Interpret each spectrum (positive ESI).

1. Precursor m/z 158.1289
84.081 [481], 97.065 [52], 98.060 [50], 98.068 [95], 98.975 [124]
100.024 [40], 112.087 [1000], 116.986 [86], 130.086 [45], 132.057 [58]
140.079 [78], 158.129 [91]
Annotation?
Ion formula probably C7H16N3O+. Elutes at 0.5 min.
Peak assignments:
  84.081 C5H10N+
  97.065 C6H9O+
  98.060 C5H8NO+
  112.087 C5H10N3+
  158.129 C7H16N3O+ (precursor)

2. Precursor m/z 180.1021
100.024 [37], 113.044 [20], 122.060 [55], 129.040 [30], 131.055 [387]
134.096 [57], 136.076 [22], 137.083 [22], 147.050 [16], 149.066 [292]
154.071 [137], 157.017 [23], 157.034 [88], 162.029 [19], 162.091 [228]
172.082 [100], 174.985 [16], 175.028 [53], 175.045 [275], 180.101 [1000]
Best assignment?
Ion formula C10H14NO2+; adduct and structure open. Elutes at 0.5 min.

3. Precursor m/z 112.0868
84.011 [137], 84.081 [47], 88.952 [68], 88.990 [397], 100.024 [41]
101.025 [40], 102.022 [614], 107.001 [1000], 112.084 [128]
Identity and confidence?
Ion formula C5H10N3+; adduct and structure open. Much of the strong signal is not assigned to this ion. Elutes at 0.5 min.

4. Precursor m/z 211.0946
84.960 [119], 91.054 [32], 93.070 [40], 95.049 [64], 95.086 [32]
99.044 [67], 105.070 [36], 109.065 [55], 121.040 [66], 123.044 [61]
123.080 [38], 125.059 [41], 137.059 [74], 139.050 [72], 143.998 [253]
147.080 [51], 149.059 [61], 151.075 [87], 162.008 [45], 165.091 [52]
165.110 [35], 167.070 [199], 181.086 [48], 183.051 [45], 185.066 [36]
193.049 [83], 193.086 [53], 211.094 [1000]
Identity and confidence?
Ion formula probably C9H16NaO4+. This scan alone may not settle the call. Elutes at 0.5 min.

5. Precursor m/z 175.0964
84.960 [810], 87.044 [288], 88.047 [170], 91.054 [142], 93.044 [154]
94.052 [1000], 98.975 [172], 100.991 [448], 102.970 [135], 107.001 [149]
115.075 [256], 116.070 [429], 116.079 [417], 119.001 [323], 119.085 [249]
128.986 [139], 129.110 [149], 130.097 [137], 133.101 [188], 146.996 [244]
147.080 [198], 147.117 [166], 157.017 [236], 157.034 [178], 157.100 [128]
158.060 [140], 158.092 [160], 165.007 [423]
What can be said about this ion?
Ion formula probably C8H15O4+. Elutes at 0.5 min.

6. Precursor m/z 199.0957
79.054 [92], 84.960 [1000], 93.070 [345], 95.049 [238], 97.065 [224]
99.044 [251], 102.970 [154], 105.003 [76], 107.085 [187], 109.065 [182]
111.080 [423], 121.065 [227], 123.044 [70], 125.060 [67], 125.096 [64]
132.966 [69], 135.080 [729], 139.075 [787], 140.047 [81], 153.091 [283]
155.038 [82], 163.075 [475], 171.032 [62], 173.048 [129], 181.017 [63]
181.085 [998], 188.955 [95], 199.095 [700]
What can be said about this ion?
Ion C10H15O4+, likely [M+H]+ of C10H14O4; structure open. Elutes at 0.6 min.
Chance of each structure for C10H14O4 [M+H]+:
  10% 1-(2-methyl-5-oxooxolan-2-yl)pentane-1,4-dione, CC(=O)CCC(=O)C1(C)CCC(=O)O1
  3% 2-[5-oxo-2-(3-oxobutyl)oxolan-2-yl]acetaldehyde, CC(=O)CCC1(CC=O)CCC(=O)O1
  87% something else
Peak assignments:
  79.054 C6H7+
  93.070 C7H9+
  95.049 C6H7O+
  97.065 C6H9O+
  99.044 C5H7O2+
  107.085 C8H11+
  109.065 C7H9O+
  111.080 C7H11O+
  121.065 C8H9O+
  123.044 C7H7O2+
  125.060 C7H9O2+
  125.096 C8H13O+
  135.080 C9H11O+
  139.075 C8H11O2+
  153.091 C9H13O2+
  163.075 C10H11O2+
  181.085 C10H13O3+
  199.095 C10H15O4+ (precursor)

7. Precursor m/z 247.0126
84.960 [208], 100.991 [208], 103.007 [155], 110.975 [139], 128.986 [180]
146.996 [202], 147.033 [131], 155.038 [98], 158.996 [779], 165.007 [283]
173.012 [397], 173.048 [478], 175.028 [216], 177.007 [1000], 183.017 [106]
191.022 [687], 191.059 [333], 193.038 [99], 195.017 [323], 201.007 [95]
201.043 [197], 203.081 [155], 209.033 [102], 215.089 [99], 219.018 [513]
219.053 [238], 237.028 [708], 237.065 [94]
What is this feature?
Likely metal adduct ion. Elutes at 0.6 min.

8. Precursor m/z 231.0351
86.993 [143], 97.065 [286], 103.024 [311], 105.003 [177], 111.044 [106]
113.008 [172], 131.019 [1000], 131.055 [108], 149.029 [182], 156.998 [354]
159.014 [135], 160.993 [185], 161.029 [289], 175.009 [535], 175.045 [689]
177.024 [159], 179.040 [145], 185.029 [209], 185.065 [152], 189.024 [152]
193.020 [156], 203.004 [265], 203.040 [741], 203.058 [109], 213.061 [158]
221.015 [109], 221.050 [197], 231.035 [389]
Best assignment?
Neutral losses: CO to 203.040, C2H4 to 203.004, C2H2O to 189.024, CH2O2 to 185.029. Elutes at 0.6 min.

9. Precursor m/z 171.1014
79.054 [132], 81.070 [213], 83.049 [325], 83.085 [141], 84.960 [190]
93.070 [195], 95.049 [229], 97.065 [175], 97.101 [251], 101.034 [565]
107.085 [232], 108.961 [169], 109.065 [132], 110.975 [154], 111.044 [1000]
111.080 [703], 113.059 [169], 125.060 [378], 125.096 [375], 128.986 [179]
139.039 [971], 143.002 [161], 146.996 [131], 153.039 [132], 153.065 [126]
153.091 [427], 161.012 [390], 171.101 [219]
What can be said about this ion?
Ion C9H15O3+, likely [M+H]+ of C9H14O3; structure open. Elutes at 0.6 min.
Chance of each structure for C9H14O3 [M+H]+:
  15% 4-hydroxybut-2-enyl 2-methylbut-2-enoate, CC=C(C)C(=O)OCC=CCO
  6% 4-hydroxybut-2-enyl 3-methylbut-2-enoate, CC(C)=CC(=O)OCC=CCO
  79% something else
Peak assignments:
  79.054 C6H7+
  81.070 C6H9+
  83.049 C5H7O+
  83.085 C6H11+
  93.070 C7H9+
  95.049 C6H7O+
  97.065 C6H9O+
  97.101 C7H13+
  107.085 C8H11+
  109.065 C7H9O+
  111.044 C6H7O2+
  111.080 C7H11O+
  113.059 C6H9O2+
  125.060 C7H9O2+
  125.096 C8H13O+
  153.091 C9H13O2+
  171.101 C9H15O3+ (precursor)

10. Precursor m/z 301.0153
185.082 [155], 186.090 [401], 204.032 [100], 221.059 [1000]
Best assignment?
Tentative formulas, best first: C10H10ClN4O3S+ (81% of fragment height). Neutral losses: SO3 to 221.059. Elutes at 0.6 min.

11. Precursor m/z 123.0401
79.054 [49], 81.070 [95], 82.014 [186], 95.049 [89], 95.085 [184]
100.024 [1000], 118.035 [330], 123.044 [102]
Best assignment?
Probably not a sample metabolite as such: magnesium adduct ion, MgC4H7N2O+. Elutes at 0.6 min.

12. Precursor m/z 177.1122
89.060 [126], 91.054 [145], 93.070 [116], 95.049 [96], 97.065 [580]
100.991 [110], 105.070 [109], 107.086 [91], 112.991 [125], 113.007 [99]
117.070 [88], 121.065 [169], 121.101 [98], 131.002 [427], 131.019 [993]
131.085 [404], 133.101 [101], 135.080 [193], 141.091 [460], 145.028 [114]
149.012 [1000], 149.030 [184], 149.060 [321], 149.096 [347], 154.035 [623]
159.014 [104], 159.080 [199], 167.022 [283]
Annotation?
Ion C8H17O4+, likely [M+H]+ of C8H16O4; structure open. Much of the strong signal is not assigned to this ion. Elutes at 0.6 min.

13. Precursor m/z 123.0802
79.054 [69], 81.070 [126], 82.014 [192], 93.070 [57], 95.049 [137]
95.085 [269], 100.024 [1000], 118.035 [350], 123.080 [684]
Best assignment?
Ion formula C8H11O+; adduct and structure open. Much of the strong signal is not assigned to this ion. Elutes at 0.6 min.

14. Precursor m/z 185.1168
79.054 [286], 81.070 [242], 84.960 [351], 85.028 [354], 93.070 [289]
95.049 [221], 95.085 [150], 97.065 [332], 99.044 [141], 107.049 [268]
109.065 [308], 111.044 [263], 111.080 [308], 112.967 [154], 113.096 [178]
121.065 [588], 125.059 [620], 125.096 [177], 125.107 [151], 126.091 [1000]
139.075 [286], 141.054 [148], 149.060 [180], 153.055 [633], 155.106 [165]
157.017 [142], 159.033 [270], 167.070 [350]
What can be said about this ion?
Ion C10H17O3+, likely [M+H]+ of C10H16O3; structure open. Elutes at 0.6 min.
Peak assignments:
  79.054 C6H7+
  81.070 C6H9+
  85.028 C4H5O2+
  93.070 C7H9+
  95.049 C6H7O+
  95.085 C7H11+
  97.065 C6H9O+
  99.044 C5H7O2+
  107.049 C7H7O+
  109.065 C7H9O+
  111.044 C6H7O2+
  111.080 C7H11O+
  113.096 C7H13O+
  121.065 C8H9O+
  125.059 C7H9O2+
  125.096 C8H13O+
  139.075 C8H11O2+
  141.054 C7H9O3+
  155.106 C9H15O2+

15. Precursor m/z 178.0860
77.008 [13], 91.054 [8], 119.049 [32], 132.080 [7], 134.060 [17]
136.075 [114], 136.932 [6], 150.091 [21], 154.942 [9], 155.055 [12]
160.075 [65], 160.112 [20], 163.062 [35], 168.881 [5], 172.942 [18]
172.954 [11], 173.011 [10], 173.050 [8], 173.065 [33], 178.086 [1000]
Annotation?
Ion C10H12NO2+, likely [M+H]+ of C10H11NO2; structure open. Elutes at 0.7 min.
Chance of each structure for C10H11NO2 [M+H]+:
  14% 5-Hydroxytryptophol, OCCc1c[nH]c2ccc(O)cc12
  86% something else
Peak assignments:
  91.054 C7H7+
  119.049 C8H7O+
  132.080 C9H10N+
  134.060 C8H8NO+
  136.075 C8H10NO+
  150.091 C9H12NO+
  160.075 C10H10NO+
  163.062 C9H9NO2+•
  178.086 C10H12NO2+ (precursor)

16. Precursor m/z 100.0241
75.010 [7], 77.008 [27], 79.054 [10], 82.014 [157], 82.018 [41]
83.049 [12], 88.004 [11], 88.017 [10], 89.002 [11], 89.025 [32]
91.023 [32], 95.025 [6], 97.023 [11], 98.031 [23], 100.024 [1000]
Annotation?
Neutral losses: H2O to 82.014. Elutes at 0.8 min.

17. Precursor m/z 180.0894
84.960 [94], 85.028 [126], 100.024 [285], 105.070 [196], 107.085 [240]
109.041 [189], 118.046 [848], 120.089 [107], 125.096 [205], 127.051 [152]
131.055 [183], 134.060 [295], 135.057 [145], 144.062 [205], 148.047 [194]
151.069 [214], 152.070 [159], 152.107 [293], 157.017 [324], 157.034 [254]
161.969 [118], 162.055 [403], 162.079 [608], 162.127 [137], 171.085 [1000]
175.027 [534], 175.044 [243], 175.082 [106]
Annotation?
Neutral losses: H2O to 162.079. Small ions: 107.085 C8H11+, 105.070 C8H9+. Elutes at 0.8 min.

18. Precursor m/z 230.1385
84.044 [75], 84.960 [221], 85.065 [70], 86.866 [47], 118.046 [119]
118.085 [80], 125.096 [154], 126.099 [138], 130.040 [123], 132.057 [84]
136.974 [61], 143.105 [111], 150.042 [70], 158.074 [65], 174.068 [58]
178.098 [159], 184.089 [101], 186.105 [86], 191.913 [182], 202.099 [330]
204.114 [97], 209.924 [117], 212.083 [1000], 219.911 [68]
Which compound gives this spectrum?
Ion formula C11H20NO4+; adduct and structure open. This scan alone may not settle the call. Elutes at 0.9 min.

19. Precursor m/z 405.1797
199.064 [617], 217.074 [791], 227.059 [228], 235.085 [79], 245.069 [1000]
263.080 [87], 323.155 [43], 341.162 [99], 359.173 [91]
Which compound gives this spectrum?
Tentative formulas, best first: C16H29N4O6S+ (84% of fragment height). Elutes at 0.9 min.

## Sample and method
Source given for the study: Homo sapiens
Instrument: Q Exactive
Setting: house
Extract: ethanol
Material: surface swab
Dataset: Homechem LCMS data
Repository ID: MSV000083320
